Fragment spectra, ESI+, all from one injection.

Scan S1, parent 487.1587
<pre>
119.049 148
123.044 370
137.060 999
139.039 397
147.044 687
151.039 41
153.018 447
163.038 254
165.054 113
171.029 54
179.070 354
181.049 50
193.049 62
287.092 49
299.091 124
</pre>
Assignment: C25H27O10+; most likely C25H26O10 as [M+H]+. No structure assigned. Confidence 0.85. Eluted at 7.8 min.
Peak assignments: m/z 119.049 C8H7O+; m/z 123.044 C7H7O2+; m/z 137.060 C8H9O2+; m/z 139.039 C7H7O3+; m/z 147.044 C9H7O2+; m/z 151.039 C8H7O3+; m/z 153.018 C7H5O4+; m/z 163.038 C9H7O3+; m/z 165.054 C9H9O3+; m/z 171.029 C7H7O5+; m/z 179.070 C10H11O3+; m/z 181.049 C9H9O4+; m/z 193.049 C10H9O4+; m/z 287.092 C16H15O5+; m/z 299.091 C17H15O5+ loss of C8H12O5

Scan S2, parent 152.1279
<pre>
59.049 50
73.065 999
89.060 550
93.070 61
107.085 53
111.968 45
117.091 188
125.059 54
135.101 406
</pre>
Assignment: Tentatively 2-(2-Ethoxyethoxy)ethanol, CCOCCOCCO (C6H14O3, [M+NH4]+). Confidence 0.54. Eluted at 7.9 min.
Ranked candidates for C6H14O3 [M+NH4]+: 2-(2-Ethoxyethoxy)ethanol, CCOCCOCCO: 54%; other: 46%
Peak assignments: m/z 59.049 C3H7O+ loss of C3H11NO2; m/z 73.065 C4H9O+ loss of C2H9NO2; m/z 89.060 C4H9O2+ loss of C2H9NO; m/z 117.091 C6H13O2+ loss of H2O + NH3; m/z 135.101 C6H15O3+ loss of NH3

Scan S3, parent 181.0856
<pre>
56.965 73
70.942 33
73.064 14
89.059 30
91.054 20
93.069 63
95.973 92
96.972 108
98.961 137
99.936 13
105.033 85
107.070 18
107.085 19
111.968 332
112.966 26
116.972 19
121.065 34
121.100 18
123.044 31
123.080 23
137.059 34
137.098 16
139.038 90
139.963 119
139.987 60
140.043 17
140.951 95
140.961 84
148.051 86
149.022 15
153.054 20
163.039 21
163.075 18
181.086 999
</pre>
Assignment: C10H13O3+; most likely C10H12O3 as [M+H]+. No structure assigned. Eluted at 7.9 min.

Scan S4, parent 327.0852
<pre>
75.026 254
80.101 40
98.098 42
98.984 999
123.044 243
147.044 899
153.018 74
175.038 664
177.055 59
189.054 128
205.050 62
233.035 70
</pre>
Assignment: Small ions: 123.044 C7H7O2+. Formula candidates: C12H16N4O5P+ 0.17. Eluted at 7.9 min.

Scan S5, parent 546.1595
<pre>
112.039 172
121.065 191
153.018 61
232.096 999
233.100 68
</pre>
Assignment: Ion formula probably C26H28NO12+. Confidence 0.66. Eluted at 7.9 min.
Peak assignments: m/z 112.039 C5H6NO2+; m/z 121.065 C8H9O+; m/z 153.018 C7H5O4+; m/z 232.096 C13H14NO3+

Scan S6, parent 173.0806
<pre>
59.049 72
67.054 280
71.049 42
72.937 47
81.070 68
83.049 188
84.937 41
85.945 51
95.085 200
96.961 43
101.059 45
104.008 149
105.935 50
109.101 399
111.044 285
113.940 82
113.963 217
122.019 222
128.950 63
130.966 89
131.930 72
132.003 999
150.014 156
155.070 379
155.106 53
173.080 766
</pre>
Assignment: Ion formula probably C8H13O4+. May be an in-source fragment. Eluted at 7.9 min.

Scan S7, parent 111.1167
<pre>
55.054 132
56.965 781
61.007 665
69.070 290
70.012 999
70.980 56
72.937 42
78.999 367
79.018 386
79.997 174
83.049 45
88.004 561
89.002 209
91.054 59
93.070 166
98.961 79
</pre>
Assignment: Ion formula probably C8H15+. This spectrum alone may not be enough to confirm it. Some main peaks are unassigned, so the spectrum may be mixed. Eluted at 7.9 min.

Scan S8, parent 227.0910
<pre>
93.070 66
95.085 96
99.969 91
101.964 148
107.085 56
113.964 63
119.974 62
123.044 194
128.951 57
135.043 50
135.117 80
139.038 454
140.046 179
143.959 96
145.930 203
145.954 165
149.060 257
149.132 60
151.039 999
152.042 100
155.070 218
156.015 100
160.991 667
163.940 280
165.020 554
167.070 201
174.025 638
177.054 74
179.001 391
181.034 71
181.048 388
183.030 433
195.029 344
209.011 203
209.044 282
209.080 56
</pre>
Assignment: C11H15O5+; most likely C11H14O5 as [M+H]+. No structure assigned. Eluted at 7.9 min.

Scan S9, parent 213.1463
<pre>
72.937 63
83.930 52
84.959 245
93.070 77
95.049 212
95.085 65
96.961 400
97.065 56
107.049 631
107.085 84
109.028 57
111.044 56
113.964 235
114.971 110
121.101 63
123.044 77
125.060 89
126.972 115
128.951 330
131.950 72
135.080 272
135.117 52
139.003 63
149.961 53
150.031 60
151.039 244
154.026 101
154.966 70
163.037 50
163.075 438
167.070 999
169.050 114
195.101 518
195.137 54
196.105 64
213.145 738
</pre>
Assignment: Ion formula probably C10H22NaO3+. This ion alone may not settle the call. Some main peaks are unassigned, so the spectrum may be mixed. Eluted at 7.9 min.

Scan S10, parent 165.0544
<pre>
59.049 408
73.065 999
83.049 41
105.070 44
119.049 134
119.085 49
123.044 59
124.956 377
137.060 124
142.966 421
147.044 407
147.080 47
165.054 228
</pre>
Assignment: The ion is C9H9O3+. Eluted at 7.9 min.

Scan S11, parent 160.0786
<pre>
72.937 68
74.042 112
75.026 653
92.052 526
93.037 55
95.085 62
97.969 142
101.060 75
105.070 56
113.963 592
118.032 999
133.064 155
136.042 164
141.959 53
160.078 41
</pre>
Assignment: Mass differences fit C3H6 to 118.032. Small ions: 95.085 C7H11+. Eluted at 7.9 min.

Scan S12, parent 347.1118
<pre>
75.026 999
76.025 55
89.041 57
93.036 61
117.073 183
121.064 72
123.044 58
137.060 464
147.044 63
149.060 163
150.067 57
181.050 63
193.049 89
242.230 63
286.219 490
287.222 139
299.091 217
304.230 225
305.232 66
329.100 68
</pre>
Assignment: C18H19O7+; most likely C18H18O7 as [M+H]+. No structure assigned. Some main peaks are unassigned, so the spectrum may be mixed. Eluted at 8.0 min.

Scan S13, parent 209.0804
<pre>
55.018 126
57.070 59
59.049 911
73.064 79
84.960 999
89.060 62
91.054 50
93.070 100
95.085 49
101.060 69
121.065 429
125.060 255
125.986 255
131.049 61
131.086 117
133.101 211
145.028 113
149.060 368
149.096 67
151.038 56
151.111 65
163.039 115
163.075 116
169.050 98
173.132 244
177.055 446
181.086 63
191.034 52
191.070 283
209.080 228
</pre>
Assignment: The ion is C11H13O4+. Confidence 1.00. Eluted at 8.0 min.
Ranked candidates for C11H12O4 [M+H]+: Sinapaldehyde, COc1cc(C=CC=O)cc(OC)c1O: 19%; Methyl ferulate, COC(=O)C=Cc1ccc(O)c(OC)c1: 6%; other: 75%
Peak assignments: m/z 55.018 C3H3O+ loss of C8H10O3; m/z 57.070 C4H9+ loss of C7H4O4; m/z 59.049 C3H7O+ loss of C8H6O3; m/z 73.064 C4H9O+ loss of C7H4O3; m/z 89.060 C4H9O2+ loss of C7H4O2; m/z 91.054 C7H7+ loss of C4H6O4; m/z 93.070 C7H9+ loss of C4H4O4; m/z 95.085 C7H11+ loss of C4H2O4; m/z 101.060 C5H9O2+ loss of C6H4O2; m/z 121.065 C8H9O+ loss of C3H4O3; m/z 125.060 C7H9O2+ loss of C4H4O2; m/z 131.049 C9H7O+ loss of C2H6O3; m/z 131.086 C10H11+ loss of CH2O4; m/z 145.028 C9H5O2+ loss of C2H8O2; m/z 149.060 C9H9O2+ loss of C2H4O2; m/z 151.038 C8H7O3+ loss of C3H6O; m/z 163.039 C9H7O3+ loss of C2H6O; m/z 163.075 C10H11O2+ loss of CH2O2; m/z 169.050 C8H9O4+ loss of C3H4; m/z 177.055 C10H9O3+ loss of CH4O; m/z 181.086 C10H13O3+ loss of CO; m/z 191.070 C11H11O3+ loss of H2O; m/z 209.080 C11H13O4+ (precursor)

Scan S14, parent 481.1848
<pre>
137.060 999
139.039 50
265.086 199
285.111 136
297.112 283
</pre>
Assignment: Ion formula probably C27H29O8+. Confidence 0.86. Eluted at 8.0 min.
Peak assignments: m/z 137.060 C8H9O2+; m/z 139.039 C7H7O3+; m/z 265.086 C17H13O3+; m/z 285.111 C17H17O4+ loss of C10H12O4; m/z 297.112 C18H17O4+ loss of C9H12O4

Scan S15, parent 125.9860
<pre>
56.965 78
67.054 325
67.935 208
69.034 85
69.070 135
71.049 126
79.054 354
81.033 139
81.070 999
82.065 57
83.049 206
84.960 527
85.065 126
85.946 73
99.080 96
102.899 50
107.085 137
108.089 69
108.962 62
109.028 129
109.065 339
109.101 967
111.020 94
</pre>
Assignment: Unknown. Eluted at 8.0 min.

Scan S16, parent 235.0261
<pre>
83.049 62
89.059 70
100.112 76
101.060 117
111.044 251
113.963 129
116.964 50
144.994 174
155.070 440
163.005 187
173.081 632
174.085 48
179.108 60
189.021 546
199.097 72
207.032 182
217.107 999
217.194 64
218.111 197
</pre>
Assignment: Mass differences fit CO to 207.032, CH2O2 to 189.021, SO3 to 155.070. Small ions: 155.070 C8H11O3+, 111.044 C6H7O2+, 101.060 C5H9O2+, 89.059 C4H9O2+, 83.049 C5H7O+. Eluted at 8.0 min.

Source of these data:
Listed for the study as a whole: Aspergillaceae sp., Meruliaceae sp.
MS platform: Q Exactive Plus
Study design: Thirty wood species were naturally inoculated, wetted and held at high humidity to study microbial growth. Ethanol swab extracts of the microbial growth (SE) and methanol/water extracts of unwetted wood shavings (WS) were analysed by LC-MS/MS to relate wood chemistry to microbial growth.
Material: unwetted wood shavings
Extract: 50/50 methanol/water
Project: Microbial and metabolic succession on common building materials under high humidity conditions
Keywords: metabolomics, built environment, wood
Accession: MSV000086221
